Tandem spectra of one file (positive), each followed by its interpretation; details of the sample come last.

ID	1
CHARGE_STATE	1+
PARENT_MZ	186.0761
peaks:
80.0503 , 6 = C5H6N+
81.0581 , 7
82.0658 , 5 = C5H8N+
84.0816 , 27 = C5H10N+
94.0660 , 8 = C6H8N+ (loss of C2H4O4)
96.0811 , 51 = C6H10N+ (loss of C2H2O4)
98.0609 , 2
110.0610 , 20 = C6H8NO+ (loss of C2H4O3)
111.0688 , 2
112.0760 , 100 = C6H10NO+ (loss of C2H2O3)
122.0611 , 10
124.0766 , 2
127.0638 , 6
128.0716 , 5 = C6H10NO2+ (loss of C2H2O2)
140.0710 , 9 = C7H10NO2+ (loss of CH2O2)
186.0764 , 18 = precursor
Call: Ion C8H12NO4+, likely [M+H]+ of C8H11NO4; structure open. Confidence 0.80. RT 42 s.

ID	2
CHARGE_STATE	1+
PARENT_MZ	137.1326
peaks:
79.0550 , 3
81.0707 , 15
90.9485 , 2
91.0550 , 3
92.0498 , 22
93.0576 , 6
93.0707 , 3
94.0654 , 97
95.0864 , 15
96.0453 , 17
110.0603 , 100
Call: Best ion formula, uncertain: C10H17+. Much of the strong signal is not assigned to this ion. RT 45 s.

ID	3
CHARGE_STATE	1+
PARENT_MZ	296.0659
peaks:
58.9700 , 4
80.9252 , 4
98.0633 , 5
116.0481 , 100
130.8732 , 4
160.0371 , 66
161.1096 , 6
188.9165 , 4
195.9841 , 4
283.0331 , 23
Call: Composition C8H20KNO6P+; not identified further. Another ion of the same compound would help confirm this. RT 45 s.

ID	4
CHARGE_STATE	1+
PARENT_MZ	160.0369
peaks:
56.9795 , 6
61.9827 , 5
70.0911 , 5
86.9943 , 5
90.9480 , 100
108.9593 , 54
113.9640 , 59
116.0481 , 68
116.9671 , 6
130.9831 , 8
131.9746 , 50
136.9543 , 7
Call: Composition C7H7NNaO2+; not identified further. Another ion of the same compound would help confirm this. Much of the strong signal is not assigned to this ion. RT 48 s.

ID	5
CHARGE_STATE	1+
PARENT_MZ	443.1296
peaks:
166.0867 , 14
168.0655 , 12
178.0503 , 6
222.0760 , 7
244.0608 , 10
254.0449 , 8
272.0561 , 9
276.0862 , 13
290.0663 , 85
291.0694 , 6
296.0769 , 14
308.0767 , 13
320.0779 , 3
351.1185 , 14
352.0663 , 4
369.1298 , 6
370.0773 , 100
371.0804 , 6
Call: Fragments with one fitting formula: 168.0655 C8H10NO3+, 166.0867 C9H12NO2+. Formula: undetermined. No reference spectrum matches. RT 51 s.

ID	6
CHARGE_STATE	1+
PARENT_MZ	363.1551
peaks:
78.9487 , 3
120.1121 , 3
154.9887 , 3
166.0865 , 100 = C9H12NO2+
180.0658 , 75 = C9H10NO3+
268.8595 , 3
349.1853 , 3
Call: Best ion formula, uncertain: C18H23N2O6+. Confidence 0.51. RT 53 s.

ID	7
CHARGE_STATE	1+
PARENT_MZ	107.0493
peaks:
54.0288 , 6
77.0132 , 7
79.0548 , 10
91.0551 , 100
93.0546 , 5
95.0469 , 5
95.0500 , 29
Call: Composition C7H7O+; not identified further. RT 54 s.

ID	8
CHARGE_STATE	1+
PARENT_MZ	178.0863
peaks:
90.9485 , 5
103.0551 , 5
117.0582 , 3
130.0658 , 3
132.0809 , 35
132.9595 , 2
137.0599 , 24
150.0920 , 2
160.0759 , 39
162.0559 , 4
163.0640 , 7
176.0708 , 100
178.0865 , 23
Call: Composition C10H12NO2+; not identified further. RT 69 s.

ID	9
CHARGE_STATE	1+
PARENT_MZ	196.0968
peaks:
123.0444 , 4
130.0655 , 2
132.0810 , 30 = C9H10N+ (loss of CH2O2 + H2O)
137.0599 , 19 = C8H9O2+ (loss of C2H5NO)
150.0917 , 3
160.0759 , 34 = C10H10NO+ (loss of 2 H2O)
162.0551 , 4
163.0631 , 5
176.0709 , 100
177.0744 , 3
178.0865 , 52 = C10H12NO2+ (loss of H2O)
196.0972 , 2 = precursor
Call: Ion C10H14NO3+, likely [M+H]+ of C10H13NO3; structure open. Confidence 0.96. RT 69 s.
Possible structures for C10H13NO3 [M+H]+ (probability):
- N-methyl-4,6,7-trihydroxy-1,2,3,4-tetrahydroisoquinoline, CN1Cc2cc(O)c(O)cc2C(O)C1 (0.06)
- 1-(3,4-dihydroxyphenyl)-2-(methylamino)propan-1-one, CNC(C)C(=O)c1ccc(O)c(O)c1 (0.06)
- none of these (0.88)

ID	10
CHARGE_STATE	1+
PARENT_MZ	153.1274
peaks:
69.8781 , 4
77.0391 , 5 = C6H5+ (loss of C4H12O)
79.0550 , 19 = C6H7+ (loss of C4H10O)
89.0392 , 6
93.0708 , 6 = C7H9+ (loss of C3H8O)
95.0500 , 48 = C6H7O+ (loss of C4H10)
95.0862 , 4 = C7H11+ (loss of C3H6O)
97.0651 , 36 = C6H9O+ (loss of C4H8)
105.0456 , 6
107.0501 , 100
107.0863 , 14 = C8H11+ (loss of C2H6O)
109.1020 , 6 = C8H13+ (loss of C2H4O)
111.0453 , 4
135.0448 , 6
139.8905 , 4
Call: Ion C10H17O+, likely [M+H]+ of C10H16O; structure open. Confidence 0.76. RT 109 s.

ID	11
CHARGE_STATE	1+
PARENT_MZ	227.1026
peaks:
96.0816 , 100 = C6H10N+
96.9767 , 16
114.0559 , 22 = C5H8NO2+
124.0767 , 99 = C7H10NO+
142.0505 , 16 = C6H8NO3+ (loss of C4H7NO)
Call: Ion C10H15N2O4+, likely [M+H]+ of C10H14N2O4; structure open. Confidence 0.76. RT 110 s.
Possible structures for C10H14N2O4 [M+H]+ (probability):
- C=CC1CCC(=O)N1CC(=O)NCC(=O)O (in silico) (0.10)
- none of these (0.90)

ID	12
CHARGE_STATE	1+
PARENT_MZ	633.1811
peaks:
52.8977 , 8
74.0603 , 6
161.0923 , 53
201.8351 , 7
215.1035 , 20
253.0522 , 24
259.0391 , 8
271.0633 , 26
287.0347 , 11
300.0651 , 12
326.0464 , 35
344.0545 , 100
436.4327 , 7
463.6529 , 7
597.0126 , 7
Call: Fragments with one fitting formula: 161.0923 C6H13N2O3+, 74.0603 C3H8NO+. Formula: undetermined. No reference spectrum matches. RT 110 s.

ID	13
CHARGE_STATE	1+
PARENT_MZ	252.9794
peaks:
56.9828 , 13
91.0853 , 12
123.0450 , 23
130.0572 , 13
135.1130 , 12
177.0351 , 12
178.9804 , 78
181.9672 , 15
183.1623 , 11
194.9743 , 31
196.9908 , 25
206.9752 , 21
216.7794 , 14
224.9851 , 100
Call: Losses from the precursor: CO to 224.9851, CH2O2 to 206.9752. Formula: undetermined. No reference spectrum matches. RT 110 s.

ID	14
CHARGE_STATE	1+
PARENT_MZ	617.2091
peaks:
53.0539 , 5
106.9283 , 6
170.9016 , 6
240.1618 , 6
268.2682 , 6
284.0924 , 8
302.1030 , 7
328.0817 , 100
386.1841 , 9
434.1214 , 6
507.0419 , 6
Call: Ranked ion formulas (unconfirmed): C28H33N4O12+ 0.08. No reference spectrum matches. RT 112 s.

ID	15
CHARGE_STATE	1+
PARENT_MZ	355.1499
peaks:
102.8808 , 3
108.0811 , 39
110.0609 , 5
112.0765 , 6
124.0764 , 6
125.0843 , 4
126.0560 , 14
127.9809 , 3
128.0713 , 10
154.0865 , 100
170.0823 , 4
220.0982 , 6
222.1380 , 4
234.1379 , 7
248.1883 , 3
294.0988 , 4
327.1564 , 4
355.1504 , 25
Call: Fragments with one fitting formula: 154.0865 C8H12NO2+, 108.0811 C7H10N+. Formula: undetermined. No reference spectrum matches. RT 114 s.

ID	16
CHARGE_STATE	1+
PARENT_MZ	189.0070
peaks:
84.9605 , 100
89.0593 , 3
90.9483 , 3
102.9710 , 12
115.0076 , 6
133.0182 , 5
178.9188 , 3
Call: Likely inorganic or metal-containing ion. Confidence 0.65. RT 180 s.

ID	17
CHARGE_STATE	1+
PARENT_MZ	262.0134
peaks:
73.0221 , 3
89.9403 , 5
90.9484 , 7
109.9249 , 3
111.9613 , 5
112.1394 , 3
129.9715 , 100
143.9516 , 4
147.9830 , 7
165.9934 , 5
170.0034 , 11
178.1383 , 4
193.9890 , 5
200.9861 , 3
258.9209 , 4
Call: Likely inorganic or metal-containing ion. Confidence 0.65. RT 184 s.

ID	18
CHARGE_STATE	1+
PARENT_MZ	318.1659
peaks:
84.0452 , 100 = C4H6NO+
85.0183 , 3
93.9392 , 3
123.0927 , 14 = C7H11N2+
124.0766 , 11 = C7H10NO+
136.1402 , 3
142.0507 , 4
158.0824 , 21
161.0935 , 18
169.0974 , 29 = C8H13N2O2+
197.1282 , 31 = C10H17N2O2+
198.1143 , 18
215.1038 , 7
225.1247 , 6
227.1039 , 4
243.1341 , 31 = C11H19N2O4+ (loss of C2H5NO2)
Call: Ion C13H24N3O6+, likely [M+H]+ of C13H23N3O6; structure open. Confidence 0.70. RT 280 s.
Possible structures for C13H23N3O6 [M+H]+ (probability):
- gamma-Glu-Leu-Gly, CC(C)CC(NC(=O)CCC(N)C(=O)O)C(=O)NCC(=O)O (0.16)
- Glu-Ile-Gly, CCC(C)C(NC(=O)C(N)CCC(=O)O)C(=O)NCC(=O)O (0.04)
- none of these (0.80)

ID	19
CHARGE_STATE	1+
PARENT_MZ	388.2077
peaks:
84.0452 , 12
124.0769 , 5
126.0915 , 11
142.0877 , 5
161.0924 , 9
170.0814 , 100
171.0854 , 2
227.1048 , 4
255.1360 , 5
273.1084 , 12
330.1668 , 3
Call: Ranked ion formulas (unconfirmed): C17H30N3O7+ 0.54. The first would be C17H29N3O7 as [M+H]+. Under C17H30N3O7+: assigned ions: 273.1084 C11H17N2O6+, 170.0814 C8H12NO3+, 161.0924 C6H13N2O3+, 126.0915 C7H12NO+, 84.0452 C4H6NO+. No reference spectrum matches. RT 284 s.

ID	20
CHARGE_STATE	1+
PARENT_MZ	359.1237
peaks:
53.0663 , 5
61.9970 , 6
93.0850 , 5
138.9435 , 5
164.0716 , 6 = C9H10NO2+
178.0500 , 100 = C9H8NO3+
180.0663 , 17 = C9H10NO3+
208.2377 , 5
329.8443 , 5
Call: Best ion formula, uncertain: C18H19N2O6+. Confidence 0.68. RT 330 s.

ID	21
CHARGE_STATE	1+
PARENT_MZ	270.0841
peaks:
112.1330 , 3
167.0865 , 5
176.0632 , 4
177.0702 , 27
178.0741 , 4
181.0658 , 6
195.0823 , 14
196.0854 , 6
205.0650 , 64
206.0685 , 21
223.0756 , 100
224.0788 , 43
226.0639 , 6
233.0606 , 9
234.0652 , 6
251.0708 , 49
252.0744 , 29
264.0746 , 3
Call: Ion C16H13O4+, likely [M+H]+ of C16H12O4; structure open. What was isolated is the M+1 isotope of that ion. Confidence 0.86. RT 367 s.

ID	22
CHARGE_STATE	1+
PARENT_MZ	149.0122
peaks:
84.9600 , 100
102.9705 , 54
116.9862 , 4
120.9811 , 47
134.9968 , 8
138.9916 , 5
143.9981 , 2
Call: Likely calcium adduct ion: CaC3H9O4+. Confidence 0.72. RT 400 s.

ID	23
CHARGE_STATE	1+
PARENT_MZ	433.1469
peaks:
54.0347 , 3
68.0683 , 3
68.9458 , 3
167.8464 , 3
192.1484 , 4
281.0994 , 23 = C12H18NaO6+
338.3145 , 3
376.9214 , 4
387.4417 , 3
433.1478 , 100 = precursor
Call: Best ion formula, uncertain: C20H26NaO9+. Confidence 0.74. RT 409 s.

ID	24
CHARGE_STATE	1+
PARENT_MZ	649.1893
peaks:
67.0143 , 2
82.9176 , 2
148.8547 , 2
161.0219 , 5 = C7H6NaO3+
175.0377 , 4 = C8H8NaO3+
183.1329 , 2
212.7935 , 3
313.0711 , 3 = C17H13O6+
327.0863 , 4 = C18H15O6+
343.0824 , 5 = C18H15O7+
345.0977 , 13 = C18H17O7+
368.2365 , 2
384.9616 , 3
490.7820 , 3
496.1335 , 17 = C24H25NaO10+•
497.1422 , 64 = C24H26NaO10+
498.1472 , 8
649.1898 , 100 = precursor
Call: Ion C32H34NaO13+, likely [M+Na]+ of C32H34O13; structure open. Confidence 0.80. RT 423 s.

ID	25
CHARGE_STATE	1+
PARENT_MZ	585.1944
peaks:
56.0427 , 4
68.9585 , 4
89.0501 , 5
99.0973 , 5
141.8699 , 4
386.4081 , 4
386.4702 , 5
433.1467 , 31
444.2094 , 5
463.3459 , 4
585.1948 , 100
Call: Best ion formula, uncertain: C28H34NaO12+. RT 451 s.

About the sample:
Acquired on: Thermo Fusion
Run details: run type: standard; material: metabolite standards
Study: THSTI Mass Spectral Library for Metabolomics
